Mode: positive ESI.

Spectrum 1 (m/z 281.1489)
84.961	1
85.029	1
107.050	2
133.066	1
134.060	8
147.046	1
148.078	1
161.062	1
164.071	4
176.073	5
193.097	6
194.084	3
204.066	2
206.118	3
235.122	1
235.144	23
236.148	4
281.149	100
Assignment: Tentative composition C14H21N2O4+. Confidence 0.90. Retention time: 0.8 min.
Chance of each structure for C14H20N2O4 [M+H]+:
- 17% CCC(C)C(N=Cc1c(CO)cnc(C)c1O)C(=O)O
- 3% Val-Tyr, CC(C)C(N)C(=O)NC(Cc1ccc(O)cc1)C(=O)O
- 80% something else
Fragment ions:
- m/z 281.149 C14H21N2O4+ precursor
- m/z 235.144 C13H19N2O2+
- m/z 206.118 C12H16NO2+
- m/z 204.066 C11H10NO3+
- m/z 194.084 C13H10N2+•
- m/z 193.097 C10H13N2O2+
- m/z 164.071 C9H10NO2+
- m/z 134.060 C8H8NO+
- m/z 85.029 C4H5O2+

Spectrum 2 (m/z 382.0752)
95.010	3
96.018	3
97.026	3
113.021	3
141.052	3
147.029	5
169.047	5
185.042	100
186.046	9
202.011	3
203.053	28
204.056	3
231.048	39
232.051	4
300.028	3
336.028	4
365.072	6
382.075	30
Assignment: C14H17NNaO10+; most likely C14H17NO10 as [M+Na]+. No structure assigned. This ion alone may not settle the call. Confidence 0.84. Retention time: 0.8 min.
Fragment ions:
- m/z 382.075 C14H17NNaO10+ precursor
- m/z 231.048 C7H12NaO7+
- m/z 203.053 C6H12NaO6+
- m/z 185.042 C6H10NaO5+
- m/z 169.047 C6H10NaO4+
- m/z 147.029 C5H7O5+

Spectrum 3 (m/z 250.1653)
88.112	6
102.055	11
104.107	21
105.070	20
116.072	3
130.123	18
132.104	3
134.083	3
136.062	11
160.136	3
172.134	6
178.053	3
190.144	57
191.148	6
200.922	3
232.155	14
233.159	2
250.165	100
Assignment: C11H24NO5+; most likely C11H23NO5 as [M+H]+. No structure assigned. Confidence 0.75. Retention time: 0.8 min.
Fragment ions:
- m/z 250.165 C11H24NO5+ precursor
- m/z 232.155 C11H22NO4+
- m/z 190.144 C9H20NO3+
- m/z 172.134 C9H18NO2+
- m/z 130.123 C7H16NO+
- m/z 105.070 C8H9+
- m/z 104.107 C5H14NO+
- m/z 102.055 C4H8NO2+
- m/z 88.112 C5H14N+

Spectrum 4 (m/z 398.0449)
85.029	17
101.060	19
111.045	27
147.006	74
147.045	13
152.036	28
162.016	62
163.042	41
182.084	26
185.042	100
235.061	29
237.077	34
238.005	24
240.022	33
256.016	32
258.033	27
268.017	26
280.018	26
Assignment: By mass alone: 101.060 C5H9O2+, 85.029 C4H5O2+. Formula candidates: C15H13FN3O7S+, score 0.20. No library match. Retention time: 0.9 min.

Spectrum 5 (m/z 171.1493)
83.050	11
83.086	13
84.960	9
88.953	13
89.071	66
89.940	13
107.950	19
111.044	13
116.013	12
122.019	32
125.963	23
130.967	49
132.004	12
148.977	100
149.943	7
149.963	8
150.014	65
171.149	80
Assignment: Tentative composition C9H19N2O+. This scan alone may not settle the call. Much of the strong signal is not assigned to this ion. Retention time: 0.9 min.

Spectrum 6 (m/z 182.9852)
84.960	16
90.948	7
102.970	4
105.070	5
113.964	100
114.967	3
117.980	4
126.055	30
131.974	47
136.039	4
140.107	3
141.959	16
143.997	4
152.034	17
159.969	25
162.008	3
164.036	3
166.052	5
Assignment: Likely inorganic or metal-containing ion. Confidence 0.80. Retention time: 0.9 min.

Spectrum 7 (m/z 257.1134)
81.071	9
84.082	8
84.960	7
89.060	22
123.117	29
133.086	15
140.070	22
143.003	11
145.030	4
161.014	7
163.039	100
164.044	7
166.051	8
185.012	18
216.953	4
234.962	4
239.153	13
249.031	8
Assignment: Tentative composition C11H17N2O5+. Confidence 0.76. Retention time: 0.9 min.
Fragment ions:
- m/z 163.039 C9H7O3+
- m/z 140.070 C7H10NO2+
- m/z 133.086 C6H13O3+
- m/z 123.117 C9H15+
- m/z 89.060 C4H9O2+
- m/z 84.082 C5H10N+
- m/z 81.071 C6H9+

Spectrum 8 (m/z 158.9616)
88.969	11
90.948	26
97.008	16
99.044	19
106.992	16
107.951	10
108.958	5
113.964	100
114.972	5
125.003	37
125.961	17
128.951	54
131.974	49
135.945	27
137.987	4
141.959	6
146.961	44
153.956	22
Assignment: Likely inorganic or metal-containing ion. Confidence 0.80. Retention time: 1.0 min.

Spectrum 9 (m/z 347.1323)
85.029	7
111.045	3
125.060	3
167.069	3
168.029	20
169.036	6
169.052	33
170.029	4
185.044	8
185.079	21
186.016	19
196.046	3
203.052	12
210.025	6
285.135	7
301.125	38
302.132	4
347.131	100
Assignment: C13H24NaO9+; most likely C13H24O9 as [M+Na]+. No structure assigned. This scan alone may not settle the call. Confidence 0.88. Retention time: 1.0 min.
Fragment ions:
- m/z 347.131 C13H24NaO9+ precursor
- m/z 301.125 C12H22NaO7+
- m/z 203.052 C6H12NaO6+
- m/z 186.016 C7H6O6+•
- m/z 185.079 C7H14NaO4+
- m/z 185.044 C8H9O5+
- m/z 167.069 C7H12NaO3+
- m/z 125.060 C7H9O2+
- m/z 111.045 C6H7O2+
- m/z 85.029 C4H5O2+

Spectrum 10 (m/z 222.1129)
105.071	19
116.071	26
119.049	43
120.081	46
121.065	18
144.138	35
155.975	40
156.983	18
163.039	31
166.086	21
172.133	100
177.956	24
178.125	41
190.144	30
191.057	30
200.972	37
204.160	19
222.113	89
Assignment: C12H16NO3+; most likely C12H15NO3 as [M+H]+. No structure assigned. Much of the strong signal is not assigned to this ion. Retention time: 1.0 min.

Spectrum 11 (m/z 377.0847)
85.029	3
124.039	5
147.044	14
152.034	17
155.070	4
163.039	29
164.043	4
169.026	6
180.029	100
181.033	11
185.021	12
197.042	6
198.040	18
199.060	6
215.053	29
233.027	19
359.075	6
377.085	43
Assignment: Tentative composition C16H18NaO9+. Retention time: 1.0 min.

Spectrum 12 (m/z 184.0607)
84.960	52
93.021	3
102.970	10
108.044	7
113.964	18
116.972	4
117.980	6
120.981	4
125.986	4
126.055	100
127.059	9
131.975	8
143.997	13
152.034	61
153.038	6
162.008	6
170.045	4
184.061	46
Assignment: C8H10NO4+; most likely C8H9NO4 as [M+H]+. No structure assigned. Confidence 0.87. Retention time: 1.0 min.
Fragment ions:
- m/z 184.061 C8H10NO4+ precursor
- m/z 152.034 C7H6NO3+
- m/z 126.055 C6H8NO2+
- m/z 108.044 C6H6NO+

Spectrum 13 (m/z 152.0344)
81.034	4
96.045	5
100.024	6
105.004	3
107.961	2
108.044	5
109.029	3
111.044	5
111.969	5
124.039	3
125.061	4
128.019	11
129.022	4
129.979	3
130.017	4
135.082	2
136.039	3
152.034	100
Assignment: Ion formula C7H6NO3+; adduct and structure open. This scan alone may not settle the call. Retention time: 1.0 min.

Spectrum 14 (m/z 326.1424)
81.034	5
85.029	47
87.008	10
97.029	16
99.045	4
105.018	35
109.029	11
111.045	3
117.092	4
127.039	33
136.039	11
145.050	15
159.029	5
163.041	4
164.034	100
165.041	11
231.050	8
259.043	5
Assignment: Tentative composition C12H24NO9+. This scan alone may not settle the call. Confidence 0.55. Retention time: 1.0 min.
Fragment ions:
- m/z 231.050 C9H11O7+
- m/z 164.034 C8H6NO3+
- m/z 159.029 C6H7O5+
- m/z 145.050 C6H9O4+
- m/z 127.039 C6H7O3+
- m/z 109.029 C6H5O2+
- m/z 105.018 C3H5O4+
- m/z 99.045 C5H7O2+
- m/z 97.029 C5H5O2+
- m/z 87.008 C3H3O3+
- m/z 85.029 C4H5O2+
- m/z 81.034 C5H5O+

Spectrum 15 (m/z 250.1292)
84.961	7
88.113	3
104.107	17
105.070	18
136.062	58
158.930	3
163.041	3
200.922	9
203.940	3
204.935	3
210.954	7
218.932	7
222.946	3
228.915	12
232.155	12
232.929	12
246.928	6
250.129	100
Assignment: By mass alone: 104.107 C5H14NO+, 88.113 C5H14N+. Often a marker: 104.107 (choline); isomers are possible. Formula: undetermined. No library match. Retention time: 1.0 min.

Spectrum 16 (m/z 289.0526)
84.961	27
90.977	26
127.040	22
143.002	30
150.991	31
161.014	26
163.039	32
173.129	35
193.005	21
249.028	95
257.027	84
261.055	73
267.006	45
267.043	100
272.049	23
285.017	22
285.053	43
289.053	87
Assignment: Probably not a sample metabolite as such: iron adduct ion, FeC11H20NO2Cl+. Confidence 0.84. Retention time: 1.1 min.

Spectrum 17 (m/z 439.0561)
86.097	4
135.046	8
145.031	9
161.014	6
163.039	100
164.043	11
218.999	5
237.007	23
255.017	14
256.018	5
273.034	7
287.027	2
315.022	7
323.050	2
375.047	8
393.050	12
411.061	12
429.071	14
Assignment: Probably not a sample metabolite as such: calcium adduct ion, CaC17H19O11+. Confidence 0.75. Retention time: 1.1 min.

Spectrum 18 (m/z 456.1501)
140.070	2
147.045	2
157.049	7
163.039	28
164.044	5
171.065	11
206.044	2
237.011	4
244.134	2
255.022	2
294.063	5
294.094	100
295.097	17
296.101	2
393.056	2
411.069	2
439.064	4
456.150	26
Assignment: C18H27NNaO11+; most likely C18H27NO11 as [M+Na]+. No structure assigned. This ion alone may not settle the call. Confidence 0.71. Retention time: 1.1 min.
Fragment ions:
- m/z 456.150 C18H27NNaO11+ precursor
- m/z 294.094 C12H17NNaO6+
- m/z 171.065 C8H11O4+
- m/z 163.039 C9H7O3+
- m/z 157.049 C7H9O4+

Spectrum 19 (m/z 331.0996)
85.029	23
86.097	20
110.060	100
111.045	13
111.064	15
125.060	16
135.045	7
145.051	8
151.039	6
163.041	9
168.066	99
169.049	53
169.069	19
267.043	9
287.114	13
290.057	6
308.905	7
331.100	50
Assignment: By mass alone: 125.060 C7H9O2+, 86.097 C5H12N+, 85.029 C4H5O2+. Often a marker: 86.097 (leucine or isoleucine immonium); isomers are possible. Formula: undetermined. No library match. Retention time: 1.1 min.

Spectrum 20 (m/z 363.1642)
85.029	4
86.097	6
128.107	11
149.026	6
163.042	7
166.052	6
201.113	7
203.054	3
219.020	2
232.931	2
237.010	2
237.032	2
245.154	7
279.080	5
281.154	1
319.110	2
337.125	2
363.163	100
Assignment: Mass differences fit C6H10O5 to 201.113. By mass alone: 86.097 C5H12N+, 85.029 C4H5O2+. Often a marker: 86.097 (leucine or isoleucine immonium); isomers are possible. Formula: undetermined. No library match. Retention time: 1.1 min.

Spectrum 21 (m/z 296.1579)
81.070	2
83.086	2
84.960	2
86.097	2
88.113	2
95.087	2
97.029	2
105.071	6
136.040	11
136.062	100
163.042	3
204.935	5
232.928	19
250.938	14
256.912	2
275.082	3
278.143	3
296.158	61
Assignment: Tentative composition C12H23N3NaO4+. This ion alone may not settle the call. Retention time: 1.1 min.

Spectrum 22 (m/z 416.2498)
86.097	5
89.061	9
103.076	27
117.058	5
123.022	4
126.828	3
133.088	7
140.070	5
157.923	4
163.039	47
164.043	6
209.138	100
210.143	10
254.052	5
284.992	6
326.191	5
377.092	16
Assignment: Tentative composition C17H38NO10+. The call may need more than this one scan. Confidence 0.62. Retention time: 1.1 min.
Chance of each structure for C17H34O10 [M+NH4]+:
- 5% COC(=O)COCCOCCOCCOCCOCCOCCOCCO
- 5% O=C(O)CCOCCOCCOCCOCCOCCOCCOCCO
- 90% something else
Fragment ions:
- m/z 209.138 C9H21O5+
- m/z 163.039 C9H7O3+
- m/z 89.061 C4H9O2+

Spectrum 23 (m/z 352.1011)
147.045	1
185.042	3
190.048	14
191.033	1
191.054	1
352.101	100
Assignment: C14H19NNaO8+; most likely C14H19NO8 as [M+Na]+. No structure assigned. Confidence 0.71. Retention time: 1.1 min.
Chance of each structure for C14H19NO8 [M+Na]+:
- 10% Lithospermoside, N#CC=C1C=CC(O)C(O)C1OC1OC(CO)C(O)C(O)C1O
- 90% something else
Fragment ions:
- m/z 352.101 C14H19NNaO8+ precursor
- m/z 191.033 C10H7O4+
- m/z 190.048 C8H9NNaO3+
- m/z 185.042 C6H10NaO5+

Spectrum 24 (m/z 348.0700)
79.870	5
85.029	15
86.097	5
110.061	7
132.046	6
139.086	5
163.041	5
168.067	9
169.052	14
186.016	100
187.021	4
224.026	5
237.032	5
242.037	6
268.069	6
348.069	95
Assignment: C14H15NNaO8+; most likely C14H15NO8 as [M+Na]+. No structure assigned. This ion alone may not settle the call. Confidence 0.87. Retention time: 1.1 min.
Fragment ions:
- m/z 348.069 C14H15NNaO8+ precursor
- m/z 186.016 C8H5NNaO3+
- m/z 169.052 C11H7NO+•
- m/z 110.061 C6H8NO+
- m/z 85.029 C4H5O2+

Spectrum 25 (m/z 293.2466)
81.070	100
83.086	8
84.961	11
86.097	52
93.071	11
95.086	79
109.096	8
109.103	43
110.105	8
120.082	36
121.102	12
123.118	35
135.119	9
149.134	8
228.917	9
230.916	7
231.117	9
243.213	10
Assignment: By mass alone: 95.086 C7H11+, 86.097 C5H12N+, 83.086 C6H11+, 81.070 C6H9+. Often a marker: 86.097 (leucine or isoleucine immonium); isomers are possible. Formula: undetermined. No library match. Retention time: 1.1 min.

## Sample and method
Source: Zea mays with Bacillus subtilis
Acquired on: Q-Exactive
Preparation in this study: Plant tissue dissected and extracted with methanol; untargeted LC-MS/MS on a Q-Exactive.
Extract: methanol
Treatment: Bacillus subtilis inoculation
Material: corn plant tissue
Dataset: Corn-Bacillus Interaction V
